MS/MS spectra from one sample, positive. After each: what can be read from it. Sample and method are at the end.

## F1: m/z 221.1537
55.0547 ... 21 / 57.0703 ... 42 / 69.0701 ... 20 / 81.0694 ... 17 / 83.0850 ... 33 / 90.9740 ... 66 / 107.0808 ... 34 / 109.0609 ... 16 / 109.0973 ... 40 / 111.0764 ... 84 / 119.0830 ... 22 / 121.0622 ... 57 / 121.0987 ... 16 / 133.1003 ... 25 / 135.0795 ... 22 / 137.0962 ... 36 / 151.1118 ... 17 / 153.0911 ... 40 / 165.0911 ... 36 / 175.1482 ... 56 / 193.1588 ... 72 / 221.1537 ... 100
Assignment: Likely formula C14H20O2 ([M+H]+, ion C14H21O2+). Retention 224 s.
Peak assignments: m/z 221.1537 C14H21O2+ (precursor); m/z 193.1588 C13H21O+; m/z 175.1482 C13H19+; m/z 165.0911 C10H13O2+; m/z 153.0911 C9H13O2+; m/z 151.1118 C10H15O+; m/z 137.0962 C9H13O+; m/z 135.0795 C9H11O+; m/z 133.1003 C10H13+; m/z 83.0850 C6H11+; m/z 81.0694 C6H9+; m/z 69.0701 C5H9+; m/z 57.0703 C4H9+; m/z 55.0547 C4H7+
Possible structures for C14H20O2 [M+H]+ (probability): 2,6-Di-tert-butyl-1,4-benzoquinone, CC(C)(C)C1=CC(=O)C=C(C(C)(C)C)C1=O, p=0.22; 3,5-Di-tert-butyl-o-benzoquinone, CC(C)(C)C1=CC(=O)C(=O)C(C(C)(C)C)=C1, p=0.07; CC(C)(C)C1=CC(=O)C(C(C)(C)C)=CC1=O, p=0.05; something else, p=0.66

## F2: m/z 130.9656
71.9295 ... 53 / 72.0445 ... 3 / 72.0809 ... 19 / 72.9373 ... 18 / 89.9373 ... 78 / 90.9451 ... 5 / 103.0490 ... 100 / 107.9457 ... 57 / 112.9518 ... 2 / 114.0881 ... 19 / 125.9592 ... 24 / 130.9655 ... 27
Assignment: Reads as inorganic or metal-containing ion. Retention 224 s.

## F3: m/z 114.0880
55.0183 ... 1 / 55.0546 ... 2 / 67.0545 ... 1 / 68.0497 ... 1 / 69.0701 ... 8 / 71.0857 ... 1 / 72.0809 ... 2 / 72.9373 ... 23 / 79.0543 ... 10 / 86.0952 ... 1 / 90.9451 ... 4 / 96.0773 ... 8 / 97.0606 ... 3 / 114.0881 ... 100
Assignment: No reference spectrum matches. Formula: undetermined. Precursor loses NH3 to 97.0606, H2O to 96.0773. Retention 225 s.

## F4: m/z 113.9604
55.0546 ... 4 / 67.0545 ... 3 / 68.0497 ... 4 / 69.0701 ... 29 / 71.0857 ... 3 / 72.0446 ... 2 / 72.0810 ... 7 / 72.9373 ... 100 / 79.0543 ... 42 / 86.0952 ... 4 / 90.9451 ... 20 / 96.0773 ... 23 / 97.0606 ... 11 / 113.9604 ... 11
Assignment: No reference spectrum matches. Formula: undetermined. Retention 225 s.

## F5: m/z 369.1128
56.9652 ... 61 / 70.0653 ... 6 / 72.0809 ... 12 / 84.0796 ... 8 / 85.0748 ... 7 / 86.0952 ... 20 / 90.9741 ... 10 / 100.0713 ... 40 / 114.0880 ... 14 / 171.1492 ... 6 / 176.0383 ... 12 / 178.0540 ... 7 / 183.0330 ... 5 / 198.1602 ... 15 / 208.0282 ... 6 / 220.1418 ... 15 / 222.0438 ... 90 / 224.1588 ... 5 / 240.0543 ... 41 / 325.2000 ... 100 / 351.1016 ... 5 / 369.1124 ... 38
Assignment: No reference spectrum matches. Formula: undetermined. By mass alone: 72.0809 C4H10N+, 70.0653 C4H8N+. Retention 226 s.

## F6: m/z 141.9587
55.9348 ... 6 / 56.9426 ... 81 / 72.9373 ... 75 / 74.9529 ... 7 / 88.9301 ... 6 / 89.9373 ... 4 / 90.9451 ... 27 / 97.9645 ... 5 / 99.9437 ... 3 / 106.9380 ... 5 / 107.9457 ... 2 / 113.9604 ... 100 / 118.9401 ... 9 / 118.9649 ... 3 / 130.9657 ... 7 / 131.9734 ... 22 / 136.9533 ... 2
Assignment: Reads as inorganic or metal-containing ion. Retention 227 s.

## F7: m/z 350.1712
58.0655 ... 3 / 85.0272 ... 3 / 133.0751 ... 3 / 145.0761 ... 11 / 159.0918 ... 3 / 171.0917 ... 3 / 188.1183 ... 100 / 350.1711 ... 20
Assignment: Likely formula C17H23N3O5 ([M+H]+, ion C17H24N3O5+). Retention 227 s.
Peak assignments: m/z 350.1711 C17H24N3O5+ (precursor); m/z 188.1183 C11H14N3+; m/z 145.0761 C9H9N2+

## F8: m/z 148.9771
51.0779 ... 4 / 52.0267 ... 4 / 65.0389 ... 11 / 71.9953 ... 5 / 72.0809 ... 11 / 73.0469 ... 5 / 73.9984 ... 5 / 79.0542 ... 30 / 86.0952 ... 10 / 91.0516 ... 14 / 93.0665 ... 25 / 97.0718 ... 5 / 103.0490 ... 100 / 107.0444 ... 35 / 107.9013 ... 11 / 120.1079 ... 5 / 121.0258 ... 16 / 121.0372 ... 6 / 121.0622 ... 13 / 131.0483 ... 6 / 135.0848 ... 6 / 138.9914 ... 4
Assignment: Probably not a sample metabolite as such: iron adduct ion, FeC2H7NO3+. A better scan would help confirm this. Retention 227 s.

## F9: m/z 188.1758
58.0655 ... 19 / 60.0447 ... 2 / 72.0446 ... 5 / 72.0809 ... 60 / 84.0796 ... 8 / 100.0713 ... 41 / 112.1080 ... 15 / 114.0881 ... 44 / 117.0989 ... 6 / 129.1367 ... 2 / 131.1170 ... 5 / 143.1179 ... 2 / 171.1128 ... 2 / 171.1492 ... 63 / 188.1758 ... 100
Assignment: Best ion formula, uncertain: C9H22N3O+. This spectrum alone may not be enough to confirm it. Retention 228 s.
Peak assignments: m/z 188.1758 C9H22N3O+ (precursor); m/z 171.1492 C9H19N2O+; m/z 131.1170 C6H15N2O+; m/z 84.0796 C5H10N+; m/z 72.0809 C4H10N+; m/z 72.0446 C3H6NO+; m/z 58.0655 C3H8N+

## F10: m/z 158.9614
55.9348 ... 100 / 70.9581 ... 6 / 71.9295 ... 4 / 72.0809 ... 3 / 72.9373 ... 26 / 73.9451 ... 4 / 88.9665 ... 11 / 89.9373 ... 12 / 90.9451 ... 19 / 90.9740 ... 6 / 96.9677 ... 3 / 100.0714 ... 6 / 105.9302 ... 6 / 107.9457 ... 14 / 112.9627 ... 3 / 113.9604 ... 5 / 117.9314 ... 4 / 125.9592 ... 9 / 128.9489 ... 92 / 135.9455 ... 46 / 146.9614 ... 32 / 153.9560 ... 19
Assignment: Reads as inorganic or metal-containing ion. Retention 228 s.

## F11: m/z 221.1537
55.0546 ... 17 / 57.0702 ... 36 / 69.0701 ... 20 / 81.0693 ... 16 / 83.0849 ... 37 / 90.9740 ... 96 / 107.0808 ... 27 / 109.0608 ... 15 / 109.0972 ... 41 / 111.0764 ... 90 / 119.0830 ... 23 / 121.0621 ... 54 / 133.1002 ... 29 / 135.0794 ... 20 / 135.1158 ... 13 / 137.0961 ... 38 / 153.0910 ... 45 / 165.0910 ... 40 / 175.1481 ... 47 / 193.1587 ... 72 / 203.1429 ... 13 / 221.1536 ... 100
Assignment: Likely formula C14H20O2 ([M+H]+, ion C14H21O2+). Retention 228 s.
Peak assignments: m/z 221.1536 C14H21O2+ (precursor); m/z 203.1429 C14H19O+; m/z 193.1587 C13H21O+; m/z 175.1481 C13H19+; m/z 165.0910 C10H13O2+; m/z 153.0910 C9H13O2+; m/z 137.0961 C9H13O+; m/z 135.1158 C10H15+; m/z 135.0794 C9H11O+; m/z 133.1002 C10H13+; m/z 83.0849 C6H11+; m/z 81.0693 C6H9+; m/z 69.0701 C5H9+; m/z 57.0702 C4H9+; m/z 55.0546 C4H7+
Possible structures for C14H20O2 [M+H]+ (probability): 2,6-Di-tert-butyl-1,4-benzoquinone, CC(C)(C)C1=CC(=O)C=C(C(C)(C)C)C1=O, p=0.22; 3,5-Di-tert-butyl-o-benzoquinone, CC(C)(C)C1=CC(=O)C(=O)C(C(C)(C)C)=C1, p=0.07; CC(C)(C)C1=CC(=O)C(C(C)(C)C)=CC1=O, p=0.05; something else, p=0.66

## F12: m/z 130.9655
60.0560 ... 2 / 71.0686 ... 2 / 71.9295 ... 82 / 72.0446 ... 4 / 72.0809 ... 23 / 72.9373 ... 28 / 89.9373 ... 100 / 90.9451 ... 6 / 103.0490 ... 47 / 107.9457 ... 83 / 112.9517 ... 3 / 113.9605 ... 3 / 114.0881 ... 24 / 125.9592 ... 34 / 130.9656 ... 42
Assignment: Reads as inorganic or metal-containing ion. Retention 229 s.

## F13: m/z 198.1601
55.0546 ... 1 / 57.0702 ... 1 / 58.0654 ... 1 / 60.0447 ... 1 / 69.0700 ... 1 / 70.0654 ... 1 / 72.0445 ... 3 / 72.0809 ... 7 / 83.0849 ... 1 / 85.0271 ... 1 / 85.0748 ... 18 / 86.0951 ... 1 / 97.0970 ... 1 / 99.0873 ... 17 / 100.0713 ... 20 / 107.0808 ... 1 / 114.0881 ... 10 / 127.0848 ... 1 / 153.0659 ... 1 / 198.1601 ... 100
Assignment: Best ion formula, uncertain: C10H20N3O+. May be an in-source fragment. Retention 229 s.

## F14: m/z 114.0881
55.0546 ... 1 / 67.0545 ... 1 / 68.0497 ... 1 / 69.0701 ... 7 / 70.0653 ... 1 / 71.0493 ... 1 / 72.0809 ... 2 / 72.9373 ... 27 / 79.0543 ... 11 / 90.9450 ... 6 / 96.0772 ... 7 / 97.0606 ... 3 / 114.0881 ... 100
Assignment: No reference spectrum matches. Formula: undetermined. Precursor loses H2O to 96.0772. Retention 230 s.

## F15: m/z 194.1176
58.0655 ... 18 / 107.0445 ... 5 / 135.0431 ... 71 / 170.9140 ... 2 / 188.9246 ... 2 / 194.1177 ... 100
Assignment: [M]+ of C11H16NO2; best candidate, uncertain: (4-carboxyphenyl)methyl-trimethylazanium, C[N+](C)(C)Cc1ccc(C(=O)O)cc1. Retention 230 s.
Peak assignments: m/z 194.1177 C11H16NO2+ (precursor); m/z 135.0431 C8H7O2+; m/z 58.0655 C3H8N+
Possible structures for C11H16NO2 [M]+ (probability): (4-carboxyphenyl)methyl-trimethylazanium, C[N+](C)(C)Cc1ccc(C(=O)O)cc1, p=0.58; (3-carboxyphenyl)methyl-trimethylazanium, C[N+](C)(C)Cc1cccc(C(=O)O)c1, p=0.06; something else, p=0.36

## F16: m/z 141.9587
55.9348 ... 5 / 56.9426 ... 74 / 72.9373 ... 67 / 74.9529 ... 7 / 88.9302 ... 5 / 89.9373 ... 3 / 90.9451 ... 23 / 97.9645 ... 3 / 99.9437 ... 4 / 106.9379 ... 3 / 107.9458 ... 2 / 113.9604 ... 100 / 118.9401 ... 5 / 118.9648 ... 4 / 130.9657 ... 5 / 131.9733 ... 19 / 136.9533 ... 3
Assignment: Reads as inorganic or metal-containing ion. Retention 231 s.

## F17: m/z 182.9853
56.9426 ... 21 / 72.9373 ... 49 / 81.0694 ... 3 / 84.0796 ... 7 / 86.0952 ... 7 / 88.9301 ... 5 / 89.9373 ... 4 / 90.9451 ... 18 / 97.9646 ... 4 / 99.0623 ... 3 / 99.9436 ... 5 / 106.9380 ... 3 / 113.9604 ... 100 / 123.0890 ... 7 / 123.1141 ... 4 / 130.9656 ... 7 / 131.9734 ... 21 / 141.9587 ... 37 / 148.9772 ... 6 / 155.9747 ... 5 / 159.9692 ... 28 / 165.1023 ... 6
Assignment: Reads as inorganic or metal-containing ion. Retention 232 s.

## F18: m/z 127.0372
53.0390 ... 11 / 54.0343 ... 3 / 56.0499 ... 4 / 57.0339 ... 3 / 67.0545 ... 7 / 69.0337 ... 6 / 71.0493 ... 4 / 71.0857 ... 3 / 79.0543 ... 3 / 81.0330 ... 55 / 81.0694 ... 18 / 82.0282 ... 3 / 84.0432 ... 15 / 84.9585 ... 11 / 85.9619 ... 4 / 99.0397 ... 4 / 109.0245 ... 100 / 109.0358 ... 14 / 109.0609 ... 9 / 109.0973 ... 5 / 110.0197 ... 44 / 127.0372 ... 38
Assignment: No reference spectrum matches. Formula: undetermined. By mass alone: 81.0330 C5H5O+. Retention 232 s.

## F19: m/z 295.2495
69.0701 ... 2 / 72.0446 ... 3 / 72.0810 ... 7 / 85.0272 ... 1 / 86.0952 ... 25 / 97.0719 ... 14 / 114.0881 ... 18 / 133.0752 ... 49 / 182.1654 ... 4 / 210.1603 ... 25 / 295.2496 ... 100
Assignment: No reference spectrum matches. Formula: undetermined. By mass alone: 72.0810 C4H10N+, 72.0446 C3H6NO+. Retention 232 s.

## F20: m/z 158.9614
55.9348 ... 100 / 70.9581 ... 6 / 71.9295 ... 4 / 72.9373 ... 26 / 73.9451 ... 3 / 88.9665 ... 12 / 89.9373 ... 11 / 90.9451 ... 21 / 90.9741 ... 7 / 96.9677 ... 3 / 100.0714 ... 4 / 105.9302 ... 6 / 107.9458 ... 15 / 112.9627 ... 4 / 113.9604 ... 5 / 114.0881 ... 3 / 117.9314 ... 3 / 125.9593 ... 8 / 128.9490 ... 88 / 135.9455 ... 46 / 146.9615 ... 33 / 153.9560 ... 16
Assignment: Reads as inorganic or metal-containing ion. Retention 233 s.

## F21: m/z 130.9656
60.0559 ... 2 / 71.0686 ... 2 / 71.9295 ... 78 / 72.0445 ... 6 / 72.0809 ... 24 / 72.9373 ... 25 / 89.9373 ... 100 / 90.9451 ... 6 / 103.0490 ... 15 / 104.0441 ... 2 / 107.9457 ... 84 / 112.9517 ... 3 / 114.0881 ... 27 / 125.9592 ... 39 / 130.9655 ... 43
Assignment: Reads as inorganic or metal-containing ion. Retention 233 s.

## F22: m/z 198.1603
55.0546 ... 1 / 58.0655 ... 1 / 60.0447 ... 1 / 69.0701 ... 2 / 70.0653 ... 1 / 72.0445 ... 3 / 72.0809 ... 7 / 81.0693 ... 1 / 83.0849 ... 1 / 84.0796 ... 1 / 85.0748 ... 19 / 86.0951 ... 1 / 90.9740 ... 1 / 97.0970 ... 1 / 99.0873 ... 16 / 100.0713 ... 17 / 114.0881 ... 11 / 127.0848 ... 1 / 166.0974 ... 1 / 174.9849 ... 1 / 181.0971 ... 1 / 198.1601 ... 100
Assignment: Best ion formula, uncertain: C10H20N3O+. May be an in-source fragment. Retention 234 s.

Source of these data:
Source: Caenorhabditis elegans
Mass spectrometer: Q Exactive HF
Sample: material: spent medium (exo-metabolome); genotype: cest-33 mutant; method: positive ion mode
Project: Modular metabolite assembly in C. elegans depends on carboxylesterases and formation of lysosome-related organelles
Tags: metabolomics, C. elegans, carboxylesterase, biosynthesis, Lysosome related organelles, Gut granules
Repository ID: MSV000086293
